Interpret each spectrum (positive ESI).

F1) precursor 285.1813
- over 20%: 81.045 [C4H5N2+] 127.051 [C5H7N2O2+] 285.181 [C14H25N2O4+ (precursor)]
- 5 to 20%: 195.149 [C11H19N2O+] 239.176 [C13H23N2O2+] 241.082
- up to 5%: 86.096 [C5H12N+] 197.093 [C9H13N2O3+]
Result: Best ion formula, uncertain: C14H25N2O4+. tR 2.3 min.

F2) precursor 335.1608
- over 20%: 180.102 335.160 [C16H20N6NaO+ (precursor)]
- 5 to 20%: 55.055 [C4H7+] 70.065 [C4H8N+] 72.081 [C4H10N+] 80.050 [C5H6N+] 86.097 [C5H12N+] 101.060 120.081 [C8H10N+] 135.056 [C7H7N2O+] 146.097 [C10H12N+] 157.061 [C7H8N3Na+•] 192.102 235.108 [C13H14N3Na+•]
- up to 5%: 63.922 70.064 81.034 [C5H5O+] 121.065 [C8H9O+] 154.087 167.210 224.963 263.140 291.171 325.201
Result: Best ion formula, uncertain: C16H20N6NaO+. Class: Piperidines. A better scan would help confirm this. tR 2.2 min.

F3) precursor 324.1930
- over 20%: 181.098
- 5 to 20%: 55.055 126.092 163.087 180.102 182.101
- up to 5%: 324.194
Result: Tentative formulas, best first: C16H26N3O4+ 0.58. The first would be C16H25N3O4 as [M+H]+. Assuming C16H26N3O4+: peaks explained: 181.098 C9H13N2O2+, 180.102 C10H14NO2+, 163.087 C9H11N2O+, 126.092 C7H12NO+, 55.055 C4H7+. tR 2.5 min.

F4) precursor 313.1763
- over 20%: 210.113 [C11H16NO3+] 236.092 [C12H14NO4+] 278.103 313.176 [C15H25N2O5+ (precursor)]
- 5 to 20%: 55.055 [C4H7+] 70.065 [C4H8N+] 86.097 [C5H12N+] 101.060 [C5H9O2+] 112.076 [C6H10NO+] 120.081 [C8H10N+] 126.055 [C6H8NO2+] 136.076 [C8H10NO+] 137.060 [C8H9O2+] 139.076 [C8H11O2+] 150.092 [C9H12NO+] 188.071 196.098 [C10H14NO3+] 208.098 [C11H14NO3+] 214.086 [C13H12NO2+] 232.134 [C14H18NO2+] 235.108 [C12H15N2O3+] 249.042 250.107 253.118 [C12H17N2O4+] 260.091 273.145 [C12H21N2O5+] 278.138 [C15H20NO4+] 296.150 [C15H22NO5+]
Result: Best ion formula, uncertain: C15H25N2O5+. tR 2.3 min.

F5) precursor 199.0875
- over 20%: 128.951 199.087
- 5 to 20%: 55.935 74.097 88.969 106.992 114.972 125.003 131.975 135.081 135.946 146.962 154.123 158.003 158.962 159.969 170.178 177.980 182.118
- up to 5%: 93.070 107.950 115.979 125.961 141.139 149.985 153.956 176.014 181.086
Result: Best ion formula, uncertain: C12H11N2O+. This spectrum alone may not be enough to confirm it. Much of the strong signal is not assigned to this ion. tR 2.5 min.

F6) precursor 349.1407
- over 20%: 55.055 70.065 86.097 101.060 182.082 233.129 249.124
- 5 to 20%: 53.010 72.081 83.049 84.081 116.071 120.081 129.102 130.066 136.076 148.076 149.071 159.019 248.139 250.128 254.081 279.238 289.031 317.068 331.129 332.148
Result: Tentative formulas, best first: C17H21N2O6+ 0.50. The first would be C17H20N2O6 as [M+H]+. Assuming C17H21N2O6+: assigned ions: 331.129 C17H19N2O5+, 254.081 C15H12NO3+, 249.124 C13H17N2O3+, 233.129 C13H17N2O2+, 182.082 C9H12NO3+, 149.071 C8H9N2O+, 148.076 C9H10NO+, 136.076 C8H10NO+, 130.066 C9H8N+, 129.102 C6H13N2O+, 120.081 C8H10N+, 116.071 C5H10NO2+, 101.060 C5H9O2+, 86.097 C5H12N+, 84.081 C5H10N+, 83.049 C5H7O+, 72.081 C4H10N+, 70.065 C4H8N+, 55.055 C4H7+. tR 2.4 min.

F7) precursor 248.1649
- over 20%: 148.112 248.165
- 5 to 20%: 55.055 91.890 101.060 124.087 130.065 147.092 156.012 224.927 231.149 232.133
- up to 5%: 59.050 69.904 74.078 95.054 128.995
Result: Composition C15H22NO2+; not identified further. tR 2.4 min.

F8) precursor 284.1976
- over 20%: 82.065 [C5H8N+] 284.197 [C14H26N3O3+ (precursor)]
- 5 to 20%: 55.055 [C4H7+] 101.060 [C5H9O2+] 114.128 [C7H16N+] 157.101 [C12H13+] 185.129 [C9H17N2O2+] 266.187 [C14H24N3O2+]
- up to 5%: 69.070 [C5H9+] 71.086 [C5H11+] 81.070 [C6H9+] 83.069 83.086 [C6H11+] 89.060 91.889 100.076 [C5H10NO+] 107.049 [C7H7O+] 119.086 [C9H11+] 123.081 [C8H11O+] 139.112 [C9H15O+] 146.093 [C5H12N3O2+] 167.118 [C9H15N2O+] 184.113 [C13H14N+] 231.138 238.144 [C13H20NO3+] 249.149 266.139 267.190
Result: Best ion formula, uncertain: C14H26N3O3+. tR 2.8 min.

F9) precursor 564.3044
- over 20%: 87.044 [C4H7O2+] 89.060 133.086
- 5 to 20%: 73.029 [C3H5O2+] 90.063 95.049 [C6H7O+] 111.044 [C6H7O2+] 120.081 [C8H10N+] 134.090 177.113 180.102 [C10H14NO2+] 254.114 [C11H16N3O4+] 272.125 [C11H18N3O5+]
- up to 5%: 55.055 [C4H7+] 151.098 155.070 [C8H11O3+] 168.103 [C9H14NO2+]
Result: Best ion formula, uncertain: C27H42N5O8+. A better scan would help confirm this. tR 3.0 min.

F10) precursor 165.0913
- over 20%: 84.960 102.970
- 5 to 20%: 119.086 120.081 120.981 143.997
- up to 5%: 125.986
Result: Ion C10H13O2+, likely [M+H]+ of C10H12O2; structure open. Much of the strong signal is not assigned to this ion. tR 2.7 min.

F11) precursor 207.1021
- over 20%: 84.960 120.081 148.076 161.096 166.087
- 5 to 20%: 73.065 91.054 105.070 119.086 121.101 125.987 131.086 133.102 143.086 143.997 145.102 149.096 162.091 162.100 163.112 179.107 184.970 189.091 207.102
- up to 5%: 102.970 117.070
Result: Losses from the precursor: CH2O2 to 161.096. Low-mass fragments fit 163.112 C11H15O+, 149.096 C10H13O+, 145.102 C11H13+, 143.086 C11H11+, 133.102 C10H13+, 131.086 C10H11+, 121.101 C9H13+, 119.086 C9H11+, 105.070 C8H9+, 91.054 C7H7+, 73.065 C4H9O+. tR 2.7 min.

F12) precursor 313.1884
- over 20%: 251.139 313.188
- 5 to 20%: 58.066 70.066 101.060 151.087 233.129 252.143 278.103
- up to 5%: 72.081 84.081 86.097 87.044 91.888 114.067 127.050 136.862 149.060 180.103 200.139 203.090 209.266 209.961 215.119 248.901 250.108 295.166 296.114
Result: Low-mass fragments fit 151.087 C8H11N2O+, 127.050 C5H7N2O2+, 114.067 C4H8N3O+, 101.060 C5H9O2+, 87.044 C4H7O2+, 86.097 C5H12N+, 84.081 C5H10N+, 72.081 C4H10N+, 70.066 C4H8N+, 58.066 C3H8N+. tR 2.2 min.

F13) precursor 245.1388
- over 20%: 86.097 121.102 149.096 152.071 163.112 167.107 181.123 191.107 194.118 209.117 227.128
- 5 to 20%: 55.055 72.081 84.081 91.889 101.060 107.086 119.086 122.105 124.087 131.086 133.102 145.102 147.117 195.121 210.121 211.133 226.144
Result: Losses from the precursor: H2O to 227.128, 2 H2O to 209.117, 3 H2O to 191.107, CH2O2 + H2O to 181.123. Low-mass fragments fit 124.087 C6H10N3+, 121.102 C9H13+, 107.086 C8H11+, 101.060 C5H9O2+, 86.097 C5H12N+, 84.081 C5H10N+, 72.081 C4H10N+, 55.055 C4H7+. tR 2.6 min.

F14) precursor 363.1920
- over 20%: 152.071 [C8H10NO2+] 166.087 [C9H12NO2+] 194.082 [C10H12NO3+] 363.192 [C19H27N2O5+ (precursor)]
- 5 to 20%: 70.066 [C4H8N+] 72.081 [C4H10N+] 81.034 [C5H5O+] 84.081 [C5H10N+] 90.977 101.060 [C5H9O2+] 108.081 [C7H10N+] 124.076 [C7H10NO+] 136.076 [C8H10NO+] 140.017 163.087 [C9H11N2O+] 180.103 [C10H14NO2+] 182.028 195.086 217.049 [C12H9O4+] 218.218 263.139 [C14H19N2O3+] 275.139 [C15H19N2O3+] 303.134 [C16H19N2O4+] 311.092 345.145
- up to 5%: 55.073 97.920 189.956
Result: Best ion formula, uncertain: C19H27N2O5+. This spectrum alone may not be enough to confirm it. tR 2.7 min.

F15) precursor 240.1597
- over 20%: 70.066 [C4H8N+] 89.060 97.101 [C7H13+] 116.071 [C5H10NO2+] 180.102 [C10H14NO2+] 194.118 [C11H16NO2+] 240.160 [C13H22NO3+ (precursor)]
- 5 to 20%: 57.070 [C4H9+] 73.029 [C3H5O2+] 81.070 [C6H9+] 84.960 89.930 91.889 95.086 [C7H11+] 107.086 [C8H11+] 109.065 [C7H9O+] 117.074 123.081 [C8H11O+] 125.097 [C8H13O+] 164.107 [C10H14NO+] 164.800 177.091 [C11H13O2+] 194.082 195.124 195.139 [C12H19O2+] 198.113 [C10H16NO3+] 212.129 [C11H18NO3+]
Result: Ion C13H22NO3+, likely [M+H]+ of C13H21NO3; structure open. tR 2.8 min.

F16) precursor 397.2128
- over 20%: 272.128 [C16H18NO3+]
- 5 to 20%: 83.086 [C6H11+] 126.092 [C7H12NO+] 273.132
- up to 5%: 55.055 [C4H7+] 287.164 [C18H23O3+]
Result: Best ion formula, uncertain: C23H29N2O4+. tR 3.0 min.

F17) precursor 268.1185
- over 20%: 120.081 [C8H10N+] 180.102 [C10H14NO2+] 187.124 192.103 [C11H14NO2+] 205.134 206.118 [C12H16NO2+] 210.113 [C11H16NO3+] 215.119 222.113 [C12H16NO3+] 224.128 [C12H18NO3+] 232.097 [C13H14NO3+] 233.129 240.087 [C11H14NO5+] 250.108 [C13H16NO4+] 251.139 268.119 [C13H18NO5+ (precursor)]
- 5 to 20%: 55.055 [C4H7+] 86.097 [C5H12N+] 101.060 [C5H9O2+] 134.061 [C8H8NO+] 146.097 [C10H12N+] 162.092 [C10H12NO+] 188.108 [C12H14NO+] 196.097 [C10H14NO3+] 204.102 [C12H14NO2+] 205.124 216.102 252.142
Result: Best ion formula, uncertain: C13H18NO5+. tR 2.2 min.

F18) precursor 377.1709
- over 20%: 101.060 [C5H9O2+] 177.066 [C9H9N2O2+] 277.118 [C14H17N2O4+] 377.171 [C19H25N2O6+ (precursor)]
- 5 to 20%: 55.055 [C4H7+] 69.010 70.066 [C4H8N+] 72.081 [C4H10N+] 83.049 [C5H7O+] 84.081 [C5H10N+] 86.097 [C5H12N+] 91.890 95.026 116.071 [C5H10NO2+] 120.081 [C8H10N+] 154.966 156.932 171.155 186.124 243.088 [C11H15O6+] 275.778 278.123 279.098 [C13H15N2O5+] 349.682 355.034 355.885
- up to 5%: 65.009 95.943
Result: Best ion formula, uncertain: C19H25N2O6+. Another ion of the same compound would help confirm this. tR 2.5 min.

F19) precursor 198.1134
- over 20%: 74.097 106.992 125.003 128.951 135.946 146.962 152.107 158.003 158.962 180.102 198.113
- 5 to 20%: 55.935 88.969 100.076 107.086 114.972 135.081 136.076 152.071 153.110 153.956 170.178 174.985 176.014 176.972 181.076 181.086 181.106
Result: Ion C10H16NO3+, likely [M+H]+ of C10H15NO3; structure open. Much of the strong signal is not assigned to this ion. tR 2.3 min.

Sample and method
Species: Homo sapiens
MS platform: Q Exactive
Preparation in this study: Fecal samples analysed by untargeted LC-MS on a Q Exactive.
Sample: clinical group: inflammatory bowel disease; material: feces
Data set: IBD Stool Samples Metabolomics
MassIVE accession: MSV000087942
